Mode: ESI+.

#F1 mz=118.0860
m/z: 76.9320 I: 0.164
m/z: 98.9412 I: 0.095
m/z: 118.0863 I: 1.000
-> Ion formula probably C5H12NO2+. This scan alone may not settle the call. Observed at 11.2 min.

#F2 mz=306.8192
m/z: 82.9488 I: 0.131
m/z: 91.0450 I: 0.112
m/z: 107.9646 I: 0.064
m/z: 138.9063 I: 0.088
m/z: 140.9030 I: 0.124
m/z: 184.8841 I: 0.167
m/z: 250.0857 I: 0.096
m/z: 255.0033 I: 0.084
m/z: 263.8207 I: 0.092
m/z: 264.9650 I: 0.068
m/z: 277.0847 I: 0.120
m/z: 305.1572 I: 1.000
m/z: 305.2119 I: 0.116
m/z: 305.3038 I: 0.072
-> Likely inorganic or metal-containing ion. This scan alone may not settle the call. Estimated probability 0.77. Observed at 11.2 min.

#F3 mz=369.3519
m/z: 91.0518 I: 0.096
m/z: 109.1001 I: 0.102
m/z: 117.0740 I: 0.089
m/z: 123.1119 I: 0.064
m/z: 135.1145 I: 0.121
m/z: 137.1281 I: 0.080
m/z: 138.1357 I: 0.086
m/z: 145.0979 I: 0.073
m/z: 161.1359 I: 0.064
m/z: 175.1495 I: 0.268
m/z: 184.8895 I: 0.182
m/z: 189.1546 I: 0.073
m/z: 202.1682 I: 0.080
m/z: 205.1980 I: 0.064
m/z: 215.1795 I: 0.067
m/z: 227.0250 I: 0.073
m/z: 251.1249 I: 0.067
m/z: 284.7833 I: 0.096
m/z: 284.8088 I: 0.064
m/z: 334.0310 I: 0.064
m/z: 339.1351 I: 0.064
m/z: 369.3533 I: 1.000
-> Composition C27H45+; not identified further. This scan alone may not settle the call. Observed at 11.6 min.

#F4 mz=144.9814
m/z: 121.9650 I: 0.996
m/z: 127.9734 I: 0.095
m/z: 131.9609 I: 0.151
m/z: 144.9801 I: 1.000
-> Likely formula C2H6ClO3P ([M+H]+, ion C2H7ClO3P+). Some main peaks are unassigned, so the spectrum may be mixed. Observed at 10.7 min.

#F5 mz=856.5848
m/z: 86.0954 I: 0.137 ion: C5H12N+
m/z: 146.9851 I: 0.127 ion: C4H4O4P+
m/z: 147.0815 I: 0.059
m/z: 158.9628 I: 0.059
m/z: 167.1435 I: 0.053 ion: C11H19O+
m/z: 175.1168 I: 0.059
m/z: 184.0730 I: 0.101
m/z: 190.8984 I: 0.053
m/z: 201.1701 I: 0.066
m/z: 207.0112 I: 0.070
m/z: 258.8203 I: 0.061
m/z: 312.8307 I: 0.063
m/z: 342.7673 I: 0.074
m/z: 436.7369 I: 0.053
m/z: 522.1368 I: 0.070
m/z: 673.5149 I: 0.258
m/z: 674.5171 I: 0.139
m/z: 764.2480 I: 0.059
m/z: 797.5126 I: 0.214 ion: C45H75NaO8P+ loss of C3H9N
m/z: 798.5071 I: 0.057 ion: C44H74NNaO8P+ loss of C4H10
m/z: 799.5078 I: 0.123
m/z: 856.5822 I: 1.000 ion: precursor
-> A weak lead: PC O-40:7;O, C48H84NO8P, [M+Na]+. Estimated probability 0.65. Observed at 11.5 min.

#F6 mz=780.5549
m/z: 146.9848 I: 0.041 ion: C4H4O4P+
m/z: 184.0729 I: 1.000
m/z: 184.8868 I: 0.023
m/z: 185.0773 I: 0.022
m/z: 597.4943 I: 0.048 ion: C34H71NaO4P+ loss of C8H9NO4
m/z: 721.4734 I: 0.041 ion: C39H71NaO8P+ loss of C3H9N
m/z: 723.4949 I: 0.024
m/z: 780.5541 I: 0.169 ion: precursor
-> Ion formula probably C42H80NNaO8P+. Another ion of the same compound would help confirm this. Estimated probability 0.78. Observed at 10.8 min.

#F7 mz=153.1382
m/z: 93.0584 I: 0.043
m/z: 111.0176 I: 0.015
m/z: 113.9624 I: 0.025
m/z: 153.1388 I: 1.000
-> Ion formula probably C9H17N2+. Estimated probability 0.88. Observed at 11.6 min.

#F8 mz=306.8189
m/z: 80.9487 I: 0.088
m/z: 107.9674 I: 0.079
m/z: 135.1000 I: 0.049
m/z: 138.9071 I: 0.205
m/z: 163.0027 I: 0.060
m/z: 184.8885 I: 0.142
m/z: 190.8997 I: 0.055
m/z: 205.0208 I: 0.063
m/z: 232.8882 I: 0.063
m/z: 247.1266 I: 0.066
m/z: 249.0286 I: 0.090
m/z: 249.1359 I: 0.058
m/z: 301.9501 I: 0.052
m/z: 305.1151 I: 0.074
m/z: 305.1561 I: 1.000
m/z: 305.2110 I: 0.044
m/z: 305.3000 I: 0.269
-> Likely inorganic or metal-containing ion. This scan alone may not settle the call. Estimated probability 0.73. Observed at 11.7 min.

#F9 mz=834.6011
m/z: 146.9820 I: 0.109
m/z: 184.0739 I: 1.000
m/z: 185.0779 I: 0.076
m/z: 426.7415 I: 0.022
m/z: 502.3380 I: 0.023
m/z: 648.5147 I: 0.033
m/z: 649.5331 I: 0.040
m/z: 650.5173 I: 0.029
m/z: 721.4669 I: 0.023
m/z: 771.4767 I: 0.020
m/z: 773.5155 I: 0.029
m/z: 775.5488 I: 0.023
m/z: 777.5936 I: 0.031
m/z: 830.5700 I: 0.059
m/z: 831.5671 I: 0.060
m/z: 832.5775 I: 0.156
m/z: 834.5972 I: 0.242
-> Likely the lipid PC 40:6 (C48H84NO8P, [M+H]+). Estimated probability 0.89. Observed at 10.6 min.

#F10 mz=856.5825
m/z: 86.0974 I: 0.093 ion: C5H12N+
m/z: 140.0690 I: 0.098
m/z: 146.9839 I: 0.167 ion: C4H4O4P+
m/z: 184.0762 I: 0.149 ion: C12H10NO+
m/z: 190.9001 I: 0.069
m/z: 341.2025 I: 0.072
m/z: 347.0881 I: 0.069
m/z: 504.3441 I: 0.077
m/z: 513.2542 I: 0.105 ion: C24H43NaO8P+
m/z: 599.5220 I: 0.188
m/z: 659.4391 I: 0.105
m/z: 673.5172 I: 0.486
m/z: 674.5181 I: 0.136
m/z: 675.5239 I: 0.126
m/z: 797.5048 I: 0.293 ion: C45H75NaO8P+ loss of C3H9N
m/z: 797.5306 I: 0.278
m/z: 798.5146 I: 0.252
m/z: 799.2282 I: 0.067
m/z: 815.9725 I: 0.072
m/z: 852.5621 I: 0.098
m/z: 854.5554 I: 0.118
m/z: 856.5817 I: 1.000 ion: precursor
-> Likely formula C48H84NO8P ([M+Na]+, ion C48H84NNaO8P+). Estimated probability 0.75. Observed at 10.8 min.

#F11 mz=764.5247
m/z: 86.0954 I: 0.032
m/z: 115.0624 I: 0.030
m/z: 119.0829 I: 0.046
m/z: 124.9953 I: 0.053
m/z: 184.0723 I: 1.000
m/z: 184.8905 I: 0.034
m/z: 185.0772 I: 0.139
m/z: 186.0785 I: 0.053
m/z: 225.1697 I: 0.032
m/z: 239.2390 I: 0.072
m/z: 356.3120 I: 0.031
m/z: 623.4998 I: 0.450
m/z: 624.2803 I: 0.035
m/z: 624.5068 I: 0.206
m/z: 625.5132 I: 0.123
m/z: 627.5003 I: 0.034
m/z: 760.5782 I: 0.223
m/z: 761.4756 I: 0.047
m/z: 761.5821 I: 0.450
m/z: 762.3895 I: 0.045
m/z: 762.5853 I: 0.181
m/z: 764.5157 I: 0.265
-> Composition C43H75NO8P+; not identified further. Observed at 11.0 min.

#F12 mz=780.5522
m/z: 124.9974 I: 0.022
m/z: 146.9804 I: 0.060 ion: C2H5NaO4P+
m/z: 184.0726 I: 1.000
m/z: 185.0757 I: 0.026
m/z: 575.4988 I: 0.037
m/z: 597.4847 I: 0.084
m/z: 598.4976 I: 0.023
m/z: 721.4855 I: 0.052
m/z: 722.4762 I: 0.022
m/z: 777.5029 I: 0.025
m/z: 778.5715 I: 0.020
m/z: 780.5527 I: 0.343 ion: precursor
-> Ion formula probably C42H80NNaO8P+. Likely class: Glycerophospholipids. Estimated probability 0.62. Observed at 10.8 min.

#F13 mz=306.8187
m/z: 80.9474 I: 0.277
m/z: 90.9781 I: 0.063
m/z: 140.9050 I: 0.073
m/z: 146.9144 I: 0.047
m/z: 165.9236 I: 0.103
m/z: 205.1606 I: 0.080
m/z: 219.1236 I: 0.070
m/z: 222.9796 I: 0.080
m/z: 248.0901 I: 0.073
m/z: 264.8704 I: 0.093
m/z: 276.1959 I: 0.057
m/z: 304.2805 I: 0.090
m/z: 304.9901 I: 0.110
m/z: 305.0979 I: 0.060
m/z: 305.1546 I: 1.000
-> Likely inorganic or metal-containing ion. This scan alone may not settle the call. Estimated probability 0.71. Observed at 11.7 min.

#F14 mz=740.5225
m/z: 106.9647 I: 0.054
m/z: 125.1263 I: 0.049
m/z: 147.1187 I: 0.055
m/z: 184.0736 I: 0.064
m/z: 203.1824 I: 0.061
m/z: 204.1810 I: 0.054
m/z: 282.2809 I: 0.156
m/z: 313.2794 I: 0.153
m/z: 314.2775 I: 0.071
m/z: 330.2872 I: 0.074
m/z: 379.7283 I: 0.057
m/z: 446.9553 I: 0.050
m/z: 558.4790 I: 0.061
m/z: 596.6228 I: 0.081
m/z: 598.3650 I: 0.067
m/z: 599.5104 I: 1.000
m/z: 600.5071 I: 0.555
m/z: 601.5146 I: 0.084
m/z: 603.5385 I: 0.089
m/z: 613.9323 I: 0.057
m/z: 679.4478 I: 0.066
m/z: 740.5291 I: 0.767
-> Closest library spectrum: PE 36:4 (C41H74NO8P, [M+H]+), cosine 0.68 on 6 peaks; too weak to name it. Observed at 11.4 min.

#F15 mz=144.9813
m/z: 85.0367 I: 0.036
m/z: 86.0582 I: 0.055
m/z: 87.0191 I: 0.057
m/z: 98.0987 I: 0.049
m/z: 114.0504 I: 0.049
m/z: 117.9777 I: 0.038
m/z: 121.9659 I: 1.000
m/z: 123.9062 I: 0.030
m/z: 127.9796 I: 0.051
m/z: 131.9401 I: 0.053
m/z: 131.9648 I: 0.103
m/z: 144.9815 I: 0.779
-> Ion formula probably C2H7ClO3P+. This scan alone may not settle the call. Some main peaks are unassigned, so the spectrum may be mixed. Observed at 11.4 min.

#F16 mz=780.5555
m/z: 86.0953 I: 0.021
m/z: 104.1060 I: 0.021
m/z: 124.9978 I: 0.062
m/z: 146.9814 I: 0.048 ion: C2H5NaO4P+
m/z: 184.0396 I: 0.025
m/z: 184.0735 I: 1.000
m/z: 185.0759 I: 0.051
m/z: 575.5026 I: 0.020
m/z: 597.4890 I: 0.030
m/z: 778.5563 I: 0.023
m/z: 780.5522 I: 0.303 ion: precursor
-> Ion formula probably C42H80NNaO8P+. Another ion of the same compound would help confirm this. Estimated probability 0.82. Observed at 11.3 min.

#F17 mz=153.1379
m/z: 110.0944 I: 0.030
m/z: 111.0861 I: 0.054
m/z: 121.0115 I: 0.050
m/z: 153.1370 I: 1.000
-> Ion formula probably C9H17N2+. This scan alone may not settle the call. Observed at 11.6 min.

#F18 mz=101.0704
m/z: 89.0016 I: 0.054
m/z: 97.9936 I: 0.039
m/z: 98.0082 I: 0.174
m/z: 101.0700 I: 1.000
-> Ion formula probably C4H9N2O+. This scan alone may not settle the call. Observed at 10.4 min.

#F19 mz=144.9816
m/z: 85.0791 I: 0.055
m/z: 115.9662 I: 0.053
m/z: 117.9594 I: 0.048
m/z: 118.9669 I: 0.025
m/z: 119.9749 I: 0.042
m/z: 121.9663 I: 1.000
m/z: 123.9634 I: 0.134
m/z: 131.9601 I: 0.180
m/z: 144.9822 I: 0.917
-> Likely inorganic or metal-containing ion. Estimated probability 0.80. Observed at 11.3 min.

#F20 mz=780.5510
m/z: 146.9829 I: 0.085 ion: C4H4O4P+
m/z: 184.0728 I: 1.000
m/z: 575.5046 I: 0.022
m/z: 597.4905 I: 0.076 ion: C39H65O4+ loss of C3H15NNaO4P
m/z: 598.4884 I: 0.050 ion: C33H70NNaO4P+ loss of C9H10O4
m/z: 721.4865 I: 0.090
m/z: 780.5544 I: 0.225 ion: precursor
-> Ion formula probably C42H80NNaO8P+. Estimated probability 0.62. Observed at 10.7 min.

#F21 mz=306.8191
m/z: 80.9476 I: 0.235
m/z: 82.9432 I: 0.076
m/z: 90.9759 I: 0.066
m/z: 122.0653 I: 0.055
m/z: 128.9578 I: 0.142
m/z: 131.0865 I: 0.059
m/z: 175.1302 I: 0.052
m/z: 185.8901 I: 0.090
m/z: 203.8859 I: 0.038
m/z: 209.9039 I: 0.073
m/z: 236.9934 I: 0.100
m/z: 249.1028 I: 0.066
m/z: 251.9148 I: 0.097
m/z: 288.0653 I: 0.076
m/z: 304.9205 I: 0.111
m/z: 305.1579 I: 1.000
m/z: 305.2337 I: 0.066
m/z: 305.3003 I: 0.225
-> Likely inorganic or metal-containing ion. This scan alone may not settle the call. Estimated probability 0.73. Observed at 11.7 min.

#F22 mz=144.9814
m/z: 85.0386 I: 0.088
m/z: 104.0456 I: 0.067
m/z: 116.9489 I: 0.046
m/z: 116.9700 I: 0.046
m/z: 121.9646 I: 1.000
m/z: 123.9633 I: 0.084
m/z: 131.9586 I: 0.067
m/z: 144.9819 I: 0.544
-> Ion formula probably C2H7ClO3P+. This scan alone may not settle the call. Some main peaks are unassigned, so the spectrum may be mixed. Observed at 11.3 min.

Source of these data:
Sample origin: Mus musculus
Instrument: maXis
Preparation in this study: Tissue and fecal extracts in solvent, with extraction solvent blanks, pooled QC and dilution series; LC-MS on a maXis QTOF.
Data set: CalTech murine model autism study
